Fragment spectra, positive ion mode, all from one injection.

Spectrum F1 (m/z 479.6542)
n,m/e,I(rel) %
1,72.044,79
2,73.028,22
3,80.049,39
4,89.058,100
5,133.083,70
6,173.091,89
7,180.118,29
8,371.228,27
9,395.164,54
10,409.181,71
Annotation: Small ions: 73.028 C3H5O2+, 72.044 C3H6NO+. No confident formula. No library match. Elutes at 2.1 min.

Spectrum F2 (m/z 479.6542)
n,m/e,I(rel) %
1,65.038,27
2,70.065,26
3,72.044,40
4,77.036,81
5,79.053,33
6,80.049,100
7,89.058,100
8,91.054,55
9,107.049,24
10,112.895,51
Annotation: Small ions: 107.049 C7H7O+, 72.044 C3H6NO+, 70.065 C4H8N+. No confident formula. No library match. Elutes at 2.1 min.

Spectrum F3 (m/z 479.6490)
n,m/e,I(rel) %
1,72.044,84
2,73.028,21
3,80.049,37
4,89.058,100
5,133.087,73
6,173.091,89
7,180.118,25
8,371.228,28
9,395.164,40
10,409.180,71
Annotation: Small ions: 73.028 C3H5O2+, 72.044 C3H6NO+. No confident formula. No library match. Elutes at 2.2 min.

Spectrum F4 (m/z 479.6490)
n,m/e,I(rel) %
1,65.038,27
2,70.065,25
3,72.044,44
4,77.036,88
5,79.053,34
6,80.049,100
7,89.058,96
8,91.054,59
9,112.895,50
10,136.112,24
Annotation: Small ions: 136.112 C9H14N+, 72.044 C3H6NO+, 70.065 C4H8N+. No confident formula. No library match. Elutes at 2.2 min.

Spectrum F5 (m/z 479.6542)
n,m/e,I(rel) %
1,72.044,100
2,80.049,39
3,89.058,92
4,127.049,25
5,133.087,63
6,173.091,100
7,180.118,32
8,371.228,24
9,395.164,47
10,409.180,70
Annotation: Small ions: 72.044 C3H6NO+. No confident formula. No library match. Elutes at 2.2 min.

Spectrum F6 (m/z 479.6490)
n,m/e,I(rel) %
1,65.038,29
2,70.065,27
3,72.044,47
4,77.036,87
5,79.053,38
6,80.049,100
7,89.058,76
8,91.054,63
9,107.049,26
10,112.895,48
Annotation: Small ions: 107.049 C7H7O+, 72.044 C3H6NO+, 70.065 C4H8N+. No confident formula. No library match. Elutes at 2.2 min.

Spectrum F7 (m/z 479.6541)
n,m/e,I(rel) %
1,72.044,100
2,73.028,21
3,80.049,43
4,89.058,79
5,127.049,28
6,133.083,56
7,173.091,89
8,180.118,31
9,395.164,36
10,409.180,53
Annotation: Small ions: 73.028 C3H5O2+, 72.044 C3H6NO+. No confident formula. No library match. Elutes at 2.2 min.

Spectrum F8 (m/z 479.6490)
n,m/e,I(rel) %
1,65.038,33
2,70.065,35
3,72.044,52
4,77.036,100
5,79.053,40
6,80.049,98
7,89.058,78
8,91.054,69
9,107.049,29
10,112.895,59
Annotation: Small ions: 107.049 C7H7O+, 72.044 C3H6NO+, 70.065 C4H8N+. No confident formula. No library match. Elutes at 2.2 min.

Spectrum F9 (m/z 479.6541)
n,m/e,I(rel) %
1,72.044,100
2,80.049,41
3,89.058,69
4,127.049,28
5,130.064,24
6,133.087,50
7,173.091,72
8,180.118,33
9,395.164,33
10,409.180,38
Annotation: Small ions: 72.044 C3H6NO+. No confident formula. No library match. Elutes at 2.2 min.

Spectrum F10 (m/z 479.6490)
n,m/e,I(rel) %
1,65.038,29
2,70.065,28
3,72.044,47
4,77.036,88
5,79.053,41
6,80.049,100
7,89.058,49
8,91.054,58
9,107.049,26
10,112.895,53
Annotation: Small ions: 107.049 C7H7O+, 72.044 C3H6NO+, 70.065 C4H8N+. No confident formula. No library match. Elutes at 2.2 min.

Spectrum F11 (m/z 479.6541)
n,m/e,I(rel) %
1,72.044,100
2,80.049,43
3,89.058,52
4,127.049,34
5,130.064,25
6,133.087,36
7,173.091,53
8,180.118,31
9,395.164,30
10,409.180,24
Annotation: Small ions: 72.044 C3H6NO+. No confident formula. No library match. Elutes at 2.2 min.

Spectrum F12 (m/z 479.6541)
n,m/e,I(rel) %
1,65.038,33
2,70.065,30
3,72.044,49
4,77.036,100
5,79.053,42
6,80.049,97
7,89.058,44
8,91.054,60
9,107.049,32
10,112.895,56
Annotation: Small ions: 107.049 C7H7O+, 72.044 C3H6NO+, 70.065 C4H8N+. No confident formula. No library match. Elutes at 2.2 min.

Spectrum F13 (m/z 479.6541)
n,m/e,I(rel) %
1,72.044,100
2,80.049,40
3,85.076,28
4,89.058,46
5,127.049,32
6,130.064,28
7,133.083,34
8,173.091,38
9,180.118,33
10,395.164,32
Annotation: Small ions: 85.076 C4H9N2+, 72.044 C3H6NO+. No confident formula. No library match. Elutes at 2.2 min.

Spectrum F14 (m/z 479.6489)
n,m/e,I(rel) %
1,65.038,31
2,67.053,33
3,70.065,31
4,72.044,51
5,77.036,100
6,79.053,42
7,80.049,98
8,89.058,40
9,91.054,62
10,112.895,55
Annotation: Small ions: 72.044 C3H6NO+, 70.065 C4H8N+. No confident formula. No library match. Elutes at 2.2 min.

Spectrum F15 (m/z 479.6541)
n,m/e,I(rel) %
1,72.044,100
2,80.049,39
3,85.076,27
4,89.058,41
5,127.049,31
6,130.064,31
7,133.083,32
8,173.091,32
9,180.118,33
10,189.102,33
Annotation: Small ions: 85.076 C4H9N2+, 72.044 C3H6NO+. No confident formula. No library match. Elutes at 2.2 min.

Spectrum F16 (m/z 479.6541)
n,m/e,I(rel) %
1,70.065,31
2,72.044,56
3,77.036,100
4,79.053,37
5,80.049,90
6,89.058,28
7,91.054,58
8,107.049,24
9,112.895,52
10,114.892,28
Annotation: Small ions: 107.049 C7H7O+, 72.044 C3H6NO+, 70.065 C4H8N+. No confident formula. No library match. Elutes at 2.2 min.

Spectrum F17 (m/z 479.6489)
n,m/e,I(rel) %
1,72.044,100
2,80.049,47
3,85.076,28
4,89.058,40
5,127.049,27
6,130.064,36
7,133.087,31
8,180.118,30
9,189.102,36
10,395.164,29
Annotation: Small ions: 85.076 C4H9N2+, 72.044 C3H6NO+. No confident formula. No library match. Elutes at 2.2 min.

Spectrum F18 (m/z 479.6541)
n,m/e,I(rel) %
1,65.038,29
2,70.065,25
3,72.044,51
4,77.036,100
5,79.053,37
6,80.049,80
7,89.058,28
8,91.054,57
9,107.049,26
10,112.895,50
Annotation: Small ions: 107.049 C7H7O+, 72.044 C3H6NO+, 70.065 C4H8N+. No confident formula. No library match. Elutes at 2.2 min.

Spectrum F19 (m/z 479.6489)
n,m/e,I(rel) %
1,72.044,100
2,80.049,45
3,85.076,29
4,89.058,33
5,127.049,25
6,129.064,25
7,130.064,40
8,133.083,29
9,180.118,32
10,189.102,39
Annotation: Small ions: 85.076 C4H9N2+, 72.044 C3H6NO+. No confident formula. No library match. Elutes at 2.2 min.

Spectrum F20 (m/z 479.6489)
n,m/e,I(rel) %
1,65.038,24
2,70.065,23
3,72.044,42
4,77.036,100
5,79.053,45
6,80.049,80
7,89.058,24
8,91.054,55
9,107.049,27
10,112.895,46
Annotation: Small ions: 107.049 C7H7O+, 72.044 C3H6NO+, 70.065 C4H8N+. No confident formula. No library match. Elutes at 2.2 min.

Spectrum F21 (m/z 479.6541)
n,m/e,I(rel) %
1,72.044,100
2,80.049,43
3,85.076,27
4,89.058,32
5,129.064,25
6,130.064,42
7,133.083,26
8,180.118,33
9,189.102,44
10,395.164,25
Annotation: Small ions: 85.076 C4H9N2+, 72.044 C3H6NO+. No confident formula. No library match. Elutes at 2.2 min.

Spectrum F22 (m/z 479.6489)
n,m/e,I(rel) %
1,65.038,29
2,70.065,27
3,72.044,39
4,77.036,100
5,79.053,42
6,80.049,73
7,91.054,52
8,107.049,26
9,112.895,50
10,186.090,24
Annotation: Small ions: 107.049 C7H7O+, 72.044 C3H6NO+, 70.065 C4H8N+. No confident formula. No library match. Elutes at 2.2 min.

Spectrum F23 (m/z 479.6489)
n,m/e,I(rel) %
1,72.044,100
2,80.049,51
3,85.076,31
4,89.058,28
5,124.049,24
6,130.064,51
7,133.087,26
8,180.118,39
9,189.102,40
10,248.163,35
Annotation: Small ions: 85.076 C4H9N2+, 72.044 C3H6NO+. No confident formula. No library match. Elutes at 2.2 min.

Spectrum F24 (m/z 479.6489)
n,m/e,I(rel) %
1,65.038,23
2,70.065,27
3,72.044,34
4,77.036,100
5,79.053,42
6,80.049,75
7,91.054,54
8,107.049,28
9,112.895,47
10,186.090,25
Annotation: Small ions: 107.049 C7H7O+, 72.044 C3H6NO+, 70.065 C4H8N+. No confident formula. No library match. Elutes at 2.2 min.

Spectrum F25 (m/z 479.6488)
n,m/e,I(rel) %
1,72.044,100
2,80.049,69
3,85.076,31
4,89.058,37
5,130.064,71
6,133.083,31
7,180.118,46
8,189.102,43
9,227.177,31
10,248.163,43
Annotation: Small ions: 85.076 C4H9N2+, 72.044 C3H6NO+. No confident formula. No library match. Elutes at 2.3 min.

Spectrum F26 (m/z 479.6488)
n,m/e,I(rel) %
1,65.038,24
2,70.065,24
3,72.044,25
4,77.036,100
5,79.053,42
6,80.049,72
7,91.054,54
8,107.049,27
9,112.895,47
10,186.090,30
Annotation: Small ions: 107.049 C7H7O+, 72.044 C3H6NO+, 70.065 C4H8N+. No confident formula. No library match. Elutes at 2.3 min.

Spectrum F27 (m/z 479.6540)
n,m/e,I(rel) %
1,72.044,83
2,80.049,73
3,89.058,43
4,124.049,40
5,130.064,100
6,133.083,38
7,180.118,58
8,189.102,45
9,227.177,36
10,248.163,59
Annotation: Small ions: 72.044 C3H6NO+. No confident formula. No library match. Elutes at 2.3 min.

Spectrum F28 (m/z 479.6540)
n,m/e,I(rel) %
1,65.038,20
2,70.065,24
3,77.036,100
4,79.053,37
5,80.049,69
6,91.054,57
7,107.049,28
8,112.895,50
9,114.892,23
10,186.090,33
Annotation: Small ions: 107.049 C7H7O+, 70.065 C4H8N+. No confident formula. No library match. Elutes at 2.3 min.

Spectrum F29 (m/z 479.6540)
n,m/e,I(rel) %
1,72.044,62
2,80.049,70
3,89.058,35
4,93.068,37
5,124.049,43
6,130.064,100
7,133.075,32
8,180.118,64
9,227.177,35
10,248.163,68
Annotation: Small ions: 72.044 C3H6NO+. No confident formula. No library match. Elutes at 2.3 min.

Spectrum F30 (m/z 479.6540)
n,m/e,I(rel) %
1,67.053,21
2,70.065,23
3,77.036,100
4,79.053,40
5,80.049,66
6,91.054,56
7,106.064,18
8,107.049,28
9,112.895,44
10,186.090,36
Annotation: Small ions: 107.049 C7H7O+, 70.065 C4H8N+. No confident formula. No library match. Elutes at 2.3 min.

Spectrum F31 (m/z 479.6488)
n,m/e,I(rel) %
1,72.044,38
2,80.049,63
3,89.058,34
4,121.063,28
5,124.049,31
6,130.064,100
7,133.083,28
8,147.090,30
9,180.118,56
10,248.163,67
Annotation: Small ions: 72.044 C3H6NO+. No confident formula. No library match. Elutes at 2.3 min.

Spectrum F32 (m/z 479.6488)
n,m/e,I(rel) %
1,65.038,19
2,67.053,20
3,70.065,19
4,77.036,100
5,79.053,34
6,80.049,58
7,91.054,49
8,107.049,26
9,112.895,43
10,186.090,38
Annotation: Small ions: 107.049 C7H7O+, 70.065 C4H8N+. No confident formula. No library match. Elutes at 2.3 min.

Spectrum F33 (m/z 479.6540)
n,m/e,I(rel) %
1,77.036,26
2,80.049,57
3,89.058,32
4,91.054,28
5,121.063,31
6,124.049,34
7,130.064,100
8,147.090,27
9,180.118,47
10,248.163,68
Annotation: No confident formula. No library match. Elutes at 2.3 min.

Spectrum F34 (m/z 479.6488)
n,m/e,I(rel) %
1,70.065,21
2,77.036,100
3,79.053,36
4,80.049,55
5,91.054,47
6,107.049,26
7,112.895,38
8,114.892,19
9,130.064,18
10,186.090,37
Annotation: Small ions: 107.049 C7H7O+, 70.065 C4H8N+. No confident formula. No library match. Elutes at 2.3 min.

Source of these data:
Study organism: Water
This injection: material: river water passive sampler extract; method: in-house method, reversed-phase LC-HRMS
